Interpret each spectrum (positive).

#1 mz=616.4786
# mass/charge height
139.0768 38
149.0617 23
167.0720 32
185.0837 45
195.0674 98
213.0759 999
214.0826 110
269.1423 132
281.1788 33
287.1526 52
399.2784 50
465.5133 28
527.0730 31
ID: Best ion formula, uncertain: C34H66NO8+. Confidence 0.57. Eluted at 366 s.
Peak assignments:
  213.0759 C10H13O5+
  214.0826 C10H14O5+•
  269.1423 C17H19NO2+•

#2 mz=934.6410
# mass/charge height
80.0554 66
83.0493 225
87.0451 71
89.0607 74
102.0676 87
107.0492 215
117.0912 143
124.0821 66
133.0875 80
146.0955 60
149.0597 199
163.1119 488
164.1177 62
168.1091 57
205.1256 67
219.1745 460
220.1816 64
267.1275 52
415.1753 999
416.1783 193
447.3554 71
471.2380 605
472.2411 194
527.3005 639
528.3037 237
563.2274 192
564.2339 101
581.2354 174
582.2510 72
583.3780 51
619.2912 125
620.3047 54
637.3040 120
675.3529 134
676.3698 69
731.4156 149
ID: [M+NH4]+ of C56H84O10, probably CC(C)(C)c1cc(CCC(=O)OCC(CO)(COC(=O)CCc2cc(C(C)(C)C)c(O)c(C(C)(C)C)c2)COC(=O)CCc2cc(C(C)(C)C)c(O)c(C(C)(C)C)c2)cc(C(C)(C)C)c1O. Confidence 0.73. Eluted at 367 s.
Chance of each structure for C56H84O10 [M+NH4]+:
  CC(C)(C)c1cc(CCC(=O)OCC(CO)(COC(=O)CCc2cc(C(C)(C)C)c(O)c(C(C)(C)C)c2)COC(=O)CCc2cc(C(C)(C)C)c(O)c(C(C)(C)C)c2)cc(C(C)(C)C)c1O: 73%
  none of these: 27%
Peak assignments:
  83.0493 C5H7O+
  87.0451 C4H7O2+
  107.0492 C7H7O+ hydroxybenzyl
  117.0912 C6H13O2+
  149.0597 C9H9O2+
  163.1119 C11H15O+
  219.1745 C15H23O+
  415.1753 C23H27O7+
  471.2380 C27H35O7+
  527.3005 C31H43O7+
  564.2339 C32H36O9+•
  581.2354 C32H37O10+
  583.3780 C39H51O4+
  637.3040 C36H45O10+

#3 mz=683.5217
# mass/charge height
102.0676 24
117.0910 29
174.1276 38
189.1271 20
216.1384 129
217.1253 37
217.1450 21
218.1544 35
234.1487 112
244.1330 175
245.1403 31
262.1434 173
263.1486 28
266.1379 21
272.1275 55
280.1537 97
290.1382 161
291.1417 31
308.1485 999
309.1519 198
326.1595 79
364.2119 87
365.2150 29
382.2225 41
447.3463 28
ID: Best ion formula, uncertain: C38H71N2O8+. Confidence 0.58. Eluted at 368 s.
Peak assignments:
  216.1384 C14H18NO+
  234.1487 C14H20NO2+
  244.1330 C15H18NO2+
  262.1434 C15H20NO3+
  272.1275 C16H18NO3+
  280.1537 C15H22NO4+
  290.1382 C16H20NO4+
  308.1485 C16H22NO5+
  326.1595 C16H24NO6+
  364.2119 C20H30NO5+
  382.2225 C20H32NO6+

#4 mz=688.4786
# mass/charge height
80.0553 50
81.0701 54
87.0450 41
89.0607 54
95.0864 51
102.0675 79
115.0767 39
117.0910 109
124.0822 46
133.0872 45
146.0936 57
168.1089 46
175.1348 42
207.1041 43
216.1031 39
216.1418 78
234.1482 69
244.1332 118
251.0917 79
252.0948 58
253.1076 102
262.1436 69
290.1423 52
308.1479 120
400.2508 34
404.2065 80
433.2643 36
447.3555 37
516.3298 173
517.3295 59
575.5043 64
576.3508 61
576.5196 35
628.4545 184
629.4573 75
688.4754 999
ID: Best ion formula, uncertain: C38H67NNaO8+. This scan alone may not settle the call. Confidence 0.68. Eluted at 369 s.
Peak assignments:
  81.0701 C6H9+
  87.0450 C4H7O2+
  95.0864 C7H11+
  117.0910 C6H13O2+
  146.0936 C8H13NNa+
  175.1348 C12H17N+•
  207.1041 C15H13N+•
  216.1031 C13H14NO2+
  234.1482 C14H20NO2+
  244.1332 C15H18NO2+
  251.0917 C13H15O5+
  252.0948 C20H12+•
  253.1076 C13H17O5+
  262.1436 C15H20NO3+
  404.2065 C20H31NNaO6+
  516.3298 C28H47NNaO6+
  575.5043 C37H67O4+
  576.3508 C30H51NNaO8+
  628.4545 C36H63NNaO6+
  688.4754 C38H67NNaO8+ (precursor)

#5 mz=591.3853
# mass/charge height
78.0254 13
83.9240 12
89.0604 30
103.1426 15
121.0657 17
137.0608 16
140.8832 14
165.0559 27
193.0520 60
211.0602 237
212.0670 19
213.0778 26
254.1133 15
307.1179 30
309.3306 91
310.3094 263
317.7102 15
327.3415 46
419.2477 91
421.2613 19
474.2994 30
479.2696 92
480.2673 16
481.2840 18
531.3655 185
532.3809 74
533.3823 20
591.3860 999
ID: Best ion formula, uncertain: C32H56NaO8+. This ion alone may not settle the call. Eluted at 369 s.

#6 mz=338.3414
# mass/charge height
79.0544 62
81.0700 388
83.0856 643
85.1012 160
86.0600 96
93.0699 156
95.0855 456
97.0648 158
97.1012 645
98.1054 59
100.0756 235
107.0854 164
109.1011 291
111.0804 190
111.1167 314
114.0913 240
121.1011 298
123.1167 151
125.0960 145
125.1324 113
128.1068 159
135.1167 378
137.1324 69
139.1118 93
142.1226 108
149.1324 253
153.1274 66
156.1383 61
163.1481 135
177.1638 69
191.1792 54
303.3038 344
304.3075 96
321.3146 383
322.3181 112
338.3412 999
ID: C22H44NO+; most likely C22H43NO as [M+H]+. No structure assigned. Likely class: Fatty Acyls. Confidence 0.98. Eluted at 369 s.
Peak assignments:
  79.0544 C6H7+
  81.0700 C6H9+
  83.0856 C6H11+
  85.1012 C6H13+
  86.0600 C4H8NO+
  93.0699 C7H9+
  95.0855 C7H11+
  97.0648 C6H9O+
  97.1012 C7H13+
  100.0756 C5H10NO+
  107.0854 C8H11+
  109.1011 C8H13+
  111.0804 C7H11O+
  111.1167 C8H15+
  114.0913 C6H12NO+
  121.1011 C9H13+
  123.1167 C9H15+
  125.0960 C8H13O+
  125.1324 C9H17+
  128.1068 C7H14NO+
  135.1167 C10H15+
  137.1324 C10H17+
  139.1118 C9H15O+
  142.1226 C8H16NO+
  149.1324 C11H17+
  153.1274 C10H17O+
  156.1383 C9H18NO+
  163.1481 C12H19+
  177.1638 C13H21+
  303.3038 C22H39+
  321.3146 C22H41O+
  338.3412 C22H44NO+ (precursor)

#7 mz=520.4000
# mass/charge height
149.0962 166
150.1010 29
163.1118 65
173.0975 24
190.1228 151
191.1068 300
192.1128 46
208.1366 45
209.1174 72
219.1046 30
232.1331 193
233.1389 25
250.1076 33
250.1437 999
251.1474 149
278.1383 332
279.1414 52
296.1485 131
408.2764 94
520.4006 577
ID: Tentative formulas, best first: C31H54NO5+ 0.70. Under C31H54NO5+: fragment formulas: 408.2764 C23H38NO5+, 296.1485 C15H22NO5+, 278.1383 C15H20NO4+, 250.1437 C14H20NO3+, 232.1331 C14H18NO2+, 209.1174 C12H17O3+, 191.1068 C12H15O2+, 190.1228 C12H16NO+, 163.1118 C11H15O+, 149.0962 C10H13O+. Eluted at 375 s.

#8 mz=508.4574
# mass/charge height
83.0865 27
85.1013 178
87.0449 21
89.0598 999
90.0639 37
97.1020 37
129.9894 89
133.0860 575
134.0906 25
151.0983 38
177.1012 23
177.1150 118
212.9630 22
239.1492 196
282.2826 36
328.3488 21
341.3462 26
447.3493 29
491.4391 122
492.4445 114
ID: [M+NH4]+ of C28H58O6; a weak lead is 2-[2-[2-[2-(2-octadecoxyethoxy)ethoxy]ethoxy]ethoxy]ethanol, CCCCCCCCCCCCCCCCCCOCCOCCOCCOCCOCCO or something close to it. Confidence 0.58. Eluted at 376 s.
Chance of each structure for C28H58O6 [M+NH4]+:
  2-[2-[2-[2-(2-octadecoxyethoxy)ethoxy]ethoxy]ethoxy]ethanol, CCCCCCCCCCCCCCCCCCOCCOCCOCCOCCOCCO: 58%
  none of these: 42%
Peak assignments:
  85.1013 C6H13+
  239.1492 C10H23O6+

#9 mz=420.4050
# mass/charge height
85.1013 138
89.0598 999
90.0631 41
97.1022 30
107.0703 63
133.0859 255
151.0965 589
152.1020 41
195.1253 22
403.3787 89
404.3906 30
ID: [M+NH4]+ of C24H50O4; a weak lead is 2-[2-(2-octadecoxyethoxy)ethoxy]ethanol, CCCCCCCCCCCCCCCCCCOCCOCCOCCO or something close to it. Confidence 0.66. Eluted at 377 s.
Chance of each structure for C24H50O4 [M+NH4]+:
  2-[2-(2-octadecoxyethoxy)ethoxy]ethanol, CCCCCCCCCCCCCCCCCCOCCOCCOCCO: 66%
  CC(C)CCCCCCCCCCCCCCCOCCOCCOCCO (in silico): 3%
  none of these: 31%
Peak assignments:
  85.1013 C6H13+
  107.0703 C4H11O3+
  151.0965 C6H15O4+
  403.3787 C24H51O4+

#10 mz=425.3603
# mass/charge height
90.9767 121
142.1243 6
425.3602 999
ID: Composition C24H50NaO4+; not identified further. This ion alone may not settle the call. Eluted at 377 s.

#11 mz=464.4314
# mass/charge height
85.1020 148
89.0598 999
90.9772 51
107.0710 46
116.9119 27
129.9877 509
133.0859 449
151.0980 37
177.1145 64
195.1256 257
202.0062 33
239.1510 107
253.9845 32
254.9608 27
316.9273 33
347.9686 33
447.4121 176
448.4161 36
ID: [M+NH4]+ of C26H54O5; a weak lead is 2-[2-[2-(2-octadecoxyethoxy)ethoxy]ethoxy]ethanol, CCCCCCCCCCCCCCCCCCOCCOCCOCCOCCO or something close to it. Confidence 0.66. Eluted at 377 s.
Chance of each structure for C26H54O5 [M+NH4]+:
  2-[2-[2-(2-octadecoxyethoxy)ethoxy]ethoxy]ethanol, CCCCCCCCCCCCCCCCCCOCCOCCOCCOCCO: 66%
  none of these: 34%
Peak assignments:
  85.1020 C6H13+
  107.0710 C4H11O3+

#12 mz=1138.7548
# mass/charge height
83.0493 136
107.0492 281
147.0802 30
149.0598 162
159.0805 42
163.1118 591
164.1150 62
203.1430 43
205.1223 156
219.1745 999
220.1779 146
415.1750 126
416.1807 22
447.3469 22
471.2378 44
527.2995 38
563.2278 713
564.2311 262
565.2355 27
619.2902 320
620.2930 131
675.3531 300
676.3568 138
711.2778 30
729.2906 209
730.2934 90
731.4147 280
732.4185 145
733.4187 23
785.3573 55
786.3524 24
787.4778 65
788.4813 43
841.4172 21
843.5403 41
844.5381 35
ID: Best ion formula, uncertain: C69H104NO12+. Confidence 0.55. Eluted at 378 s.
Chance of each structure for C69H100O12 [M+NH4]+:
  CC(C)(C)c1cc(CCC(=O)OC(OC(=O)CCc2cc(C(C)(C)C)c(O)c(C(C)(C)C)c2)(OC(=O)CCc2cc(C(C)(C)C)c(O)c(C(C)(C)C)c2)OC(=O)CCc2cc(C(C)(C)C)c(O)c(C(C)(C)C)c2)cc(C(C)(C)C)c1O: 11%
  CC(C)(C)c1cc(CCC(=O)OCC(COC(=O)CCc2cc(C(C)(C)C)c(O)c(C(C)(C)C)c2)(COC(=O)CCc2cc(C(C)(C)C)c(O)c(C(C)(C)C)c2)COC(=O)CCc2cc(C(C)(C)C)c(O)c(C(C)(C)C)c2)ccc1O: 9%
  none of these: 80%
Peak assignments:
  83.0493 C5H7O+
  107.0492 C7H7O+
  149.0598 C9H9O2+
  159.0805 C11H11O+
  163.1118 C11H15O+
  203.1430 C14H19O+
  205.1223 C13H17O2+
  219.1745 C15H23O+
  415.1750 C23H27O7+
  471.2378 C27H35O7+
  675.3531 C40H51O9+
  729.2906 C41H45O12+
  731.4147 C44H59O9+
  785.3573 C45H53O12+
  787.4778 C48H67O9+
  843.5403 C52H75O9+

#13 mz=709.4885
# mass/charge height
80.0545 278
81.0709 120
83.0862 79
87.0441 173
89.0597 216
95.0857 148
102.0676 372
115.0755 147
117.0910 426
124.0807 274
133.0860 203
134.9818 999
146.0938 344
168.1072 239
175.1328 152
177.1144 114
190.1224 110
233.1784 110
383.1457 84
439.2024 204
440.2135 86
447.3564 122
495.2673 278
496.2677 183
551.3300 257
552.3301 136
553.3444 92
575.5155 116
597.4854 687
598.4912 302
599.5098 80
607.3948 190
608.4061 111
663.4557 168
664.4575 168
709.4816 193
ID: No confident match or formula. Eluted at 379 s.

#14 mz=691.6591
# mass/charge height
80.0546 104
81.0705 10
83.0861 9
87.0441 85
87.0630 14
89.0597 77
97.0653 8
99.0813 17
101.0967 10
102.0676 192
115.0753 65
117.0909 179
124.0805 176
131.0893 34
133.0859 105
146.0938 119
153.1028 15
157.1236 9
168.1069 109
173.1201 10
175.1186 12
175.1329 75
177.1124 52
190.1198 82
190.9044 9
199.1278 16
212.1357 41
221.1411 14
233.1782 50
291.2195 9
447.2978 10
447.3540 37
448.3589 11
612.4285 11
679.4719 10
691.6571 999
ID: No confident match or formula. Eluted at 379 s.

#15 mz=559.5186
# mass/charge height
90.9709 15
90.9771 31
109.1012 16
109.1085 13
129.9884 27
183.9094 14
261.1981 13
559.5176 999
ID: Composition C34H68N2NaO2+; not identified further. This ion alone may not settle the call. Eluted at 380 s.

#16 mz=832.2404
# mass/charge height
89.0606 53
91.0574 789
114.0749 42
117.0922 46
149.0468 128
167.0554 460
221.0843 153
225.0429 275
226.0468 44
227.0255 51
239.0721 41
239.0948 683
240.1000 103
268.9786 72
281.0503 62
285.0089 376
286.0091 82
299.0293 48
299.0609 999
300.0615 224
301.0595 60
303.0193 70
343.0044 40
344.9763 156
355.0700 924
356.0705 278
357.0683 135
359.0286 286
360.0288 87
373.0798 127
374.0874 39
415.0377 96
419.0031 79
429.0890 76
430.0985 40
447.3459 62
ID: Likely siloxane background ion. Confidence 0.95. Eluted at 381 s.

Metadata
Organism: Zea mays with Bacillus subtilis
Instrument: Q-Exactive
Study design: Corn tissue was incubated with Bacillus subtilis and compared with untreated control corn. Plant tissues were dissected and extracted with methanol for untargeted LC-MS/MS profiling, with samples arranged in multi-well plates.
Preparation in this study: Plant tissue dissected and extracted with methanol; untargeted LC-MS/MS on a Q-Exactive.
Treatment: Bacillus subtilis inoculation
Extract: methanol
Material: corn plant tissue
Study: Corn-Bacillus Interaction V
Tags: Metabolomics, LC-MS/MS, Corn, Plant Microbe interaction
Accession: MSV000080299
